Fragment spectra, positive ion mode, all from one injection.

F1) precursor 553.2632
81.0699; 19% C6H9+ | 95.0854; 57% C7H11+ | 107.0489; 12% C7H7O+ | 133.0647; 25% C9H9O+ | 145.0645; 16% C10H9O+ | 147.0802; 26% C10H11O+ | 157.0649; 12% C11H9O+ | 159.0804; 9% C11H11O+ | 185.0959; 19% C13H13O+ | 199.1117; 9% C14H15O+ | 201.1277; 9% C14H17O+ | 299.1996; 11% C20H27O2+ | 323.1996; 10% C22H27O2+ | 341.2107; 84% C22H29O3+ | 342.2143; 9% | 359.2214; 100% C22H31O4+ loss of C6H10O7 | 360.2242; 9% | 377.2288; 15%
ID: Best ion formula, uncertain: C28H41O11+. Confidence 0.82. Observed at 4.0 min.

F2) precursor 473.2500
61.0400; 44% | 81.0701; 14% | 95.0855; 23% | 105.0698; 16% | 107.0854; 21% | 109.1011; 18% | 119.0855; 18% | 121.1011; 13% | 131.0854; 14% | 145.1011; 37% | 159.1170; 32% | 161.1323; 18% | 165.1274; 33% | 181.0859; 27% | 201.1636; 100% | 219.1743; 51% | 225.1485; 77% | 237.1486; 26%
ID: By mass alone: 165.1274 C11H17O+, 161.1323 C12H17+, 159.1170 C12H15+, 145.1011 C11H13+, 131.0854 C10H11+, 121.1011 C9H13+, 119.0855 C9H11+, 109.1011 C8H13+, 107.0854 C8H11+, 105.0698 C8H9+, 95.0855 C7H11+, 81.0701 C6H9+. Formula candidates: C22H37N2O9+ (score 0.19, explains 100%); C25H38NaO7+ (score 0.11, explains 94%). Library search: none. Observed at 4.0 min.

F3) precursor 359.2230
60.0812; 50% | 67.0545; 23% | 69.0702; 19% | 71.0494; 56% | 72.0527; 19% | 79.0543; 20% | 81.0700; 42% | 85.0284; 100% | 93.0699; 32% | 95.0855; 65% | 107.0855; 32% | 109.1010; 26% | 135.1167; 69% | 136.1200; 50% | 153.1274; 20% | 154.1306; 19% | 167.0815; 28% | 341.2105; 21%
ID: By mass alone: 153.1274 C10H17O+, 135.1167 C10H15+, 109.1010 C8H13+, 107.0855 C8H11+, 95.0855 C7H11+, 93.0699 C7H9+, 85.0284 C4H5O2+, 81.0700 C6H9+, 79.0543 C6H7+, 71.0494 C4H7O+, 69.0702 C5H9+, 67.0545 C5H7+, 60.0812 C3H10N+. Commonly read as 85.0284 (the acylcarnitine marker), though other structures fit. Formula: undetermined. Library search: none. Observed at 4.0 min.

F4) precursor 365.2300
81.0700; 24% C6H9+ | 93.0699; 21% C7H9+ | 95.0856; 27% C7H11+ | 107.0854; 18% C8H11+ | 110.0714; 20% | 121.1012; 17% C9H13+ | 135.0803; 17% C9H11O+ | 135.1170; 24% C10H15+ | 149.1326; 19% C11H17+ | 189.0890; 42% | 199.0213; 40% | 243.1744; 16% C17H23O+ loss of C4H10O4 | 269.1900; 22% C19H25O+ loss of C2H8O4 | 299.1989; 19% C20H27O2+ loss of CH6O3 | 311.2000; 49% C21H27O2+ loss of 3 H2O | 317.2112; 17% C20H29O3+ loss of CH4O2 | 329.2106; 100% C21H29O3+ loss of 2 H2O | 347.2220; 70% C21H31O4+ loss of H2O
ID: Tentatively Tetrahydrocortisone, CC12CCC(O)CC1CCC1C2C(=O)CC2(C)C1CCC2(O)C(=O)CO or a related isomer (C21H32O5, [M+H]+). Likely class: Steroids and steroid derivatives. Confidence 0.61. Observed at 3.7 min.
Ranked candidates for C21H32O5 [M+H]+: 0.41 Tetrahydrocortisone, CC12CCC(O)CC1CCC1C2C(=O)CC2(C)C1CCC2(O)C(=O)CO | 0.09 18-Hydroxy-11-dehydrotetrahydrocorticosterone, CC12CCC(O)CC1CCC1C2C(=O)CC2(CO)C(C(=O)CO)CCC12 | 0.04 CC12C=CC(=O)CC1CCC1C2CCC2(C)C1C(O)CC2(O)C(O)CO | 0.04 CC12C(=CC(=O)CC1O)CCC1C2CCC2(C)C1CCC2(O)C(O)CO | 0.42 none of these

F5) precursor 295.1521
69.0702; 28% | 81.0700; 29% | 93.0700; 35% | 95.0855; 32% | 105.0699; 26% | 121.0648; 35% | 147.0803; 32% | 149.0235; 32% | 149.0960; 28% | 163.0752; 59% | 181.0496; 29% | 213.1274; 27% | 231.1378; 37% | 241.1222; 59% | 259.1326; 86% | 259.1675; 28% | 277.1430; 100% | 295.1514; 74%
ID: Mass differences fit H2O to 277.1430. Formula candidates: C16H23O5+ (score 0.88, explains 96%). Top candidate: [M+H]+ of C16H22O5. Under C16H23O5+: peaks explained: 277.1430 C16H21O4+, 259.1326 C16H19O3+, 241.1222 C16H17O2+, 231.1378 C15H19O2+, 213.1274 C15H17O+, 181.0496 C9H9O4+, 163.0752 C10H11O2+, 149.0960 C10H13O+, 149.0235 C8H5O3+, 147.0803 C10H11O+, 121.0648 C8H9O+, 105.0699 C8H9+, 95.0855 C7H11+, 93.0700 C7H9+, 81.0700 C6H9+, 69.0702 C5H9+. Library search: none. Observed at 3.9 min.

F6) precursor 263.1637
81.0699; 78% C6H9+ loss of C10H14O3 | 93.0698; 44% C7H9+ loss of C9H14O3 | 95.0854; 45% C7H11+ loss of C9H12O3 | 107.0853; 48% C8H11+ loss of C8H12O3 | 119.0856; 45% C9H11+ loss of C7H12O3 | 133.0646; 72% C9H9O+ loss of C7H14O2 | 133.1012; 55% C10H13+ loss of C6H10O3 | 135.1168; 48% C10H15+ loss of C6H8O3 | 145.0648; 72% C10H9O+ loss of C6H14O2 | 147.0803; 92% C10H11O+ loss of C6H12O2 | 151.0390; 43% C8H7O3+ loss of C8H16 | 153.1272; 49% C10H17O+ loss of C6H6O2 | 157.0647; 46% | 161.0600; 50% C10H9O2+ loss of C6H14O | 185.1318; 44% C14H17+ loss of C2H6O3 | 199.1117; 51% C14H15O+ loss of C2H8O2 | 245.1535; 79% C16H21O2+ loss of H2O | 263.1638; 100% C16H23O3+ (precursor)
ID: [M+H-H2O]+ of C16H24O4, probably CC1CCCC=CC2CC(O)CC2C(O)C=CC(=O)O1. Confidence 0.78. Observed at 3.9 min.
Ranked candidates for C16H24O4 [M+H-H2O]+: 0.78 CC1CCCC=CC2CC(O)CC2C(O)C=CC(=O)O1 | 0.22 none of these

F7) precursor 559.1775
61.0401; 7% | 81.0700; 8% C6H9+ | 93.0697; 7% C7H9+ | 95.0856; 6% C7H11+ | 105.0698; 6% C8H9+ | 109.1011; 8% C8H13+ | 119.0854; 6% C9H11+ | 133.1008; 6% C10H13+ | 135.1168; 7% C10H15+ | 141.0180; 6% C6H5O4+ | 147.1169; 7% C11H15+ | 162.1122; 8% | 165.0906; 20% C10H13O2+ | 287.2002; 12% C19H27O2+ | 311.1638; 6% C20H23O3+ | 329.1733; 7% | 383.1461; 100% C20H24NaO6+ loss of C6H8O6 | 384.1490; 9%
ID: Best ion formula, uncertain: C26H32NaO12+. Confidence 0.61. Observed at 4.1 min.

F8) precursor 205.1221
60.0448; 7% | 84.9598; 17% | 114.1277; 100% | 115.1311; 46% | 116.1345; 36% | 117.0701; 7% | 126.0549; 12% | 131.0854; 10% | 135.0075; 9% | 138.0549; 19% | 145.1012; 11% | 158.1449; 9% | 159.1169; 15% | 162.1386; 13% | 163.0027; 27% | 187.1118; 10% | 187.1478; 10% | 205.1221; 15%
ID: Best ion formula, uncertain: C13H17O2+. Some main peaks are unassigned, so the spectrum may be mixed. Observed at 3.8 min.

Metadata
Organism: Homo sapiens
Acquired on: Q Exactive
Preparation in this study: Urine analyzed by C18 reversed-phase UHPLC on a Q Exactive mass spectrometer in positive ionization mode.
This injection: clinical group: type 1 diabetes; method: C18 RP-UHPLC positive mode, Q Exactive; material: urine
Title: SEED Grants - - Urine
Repository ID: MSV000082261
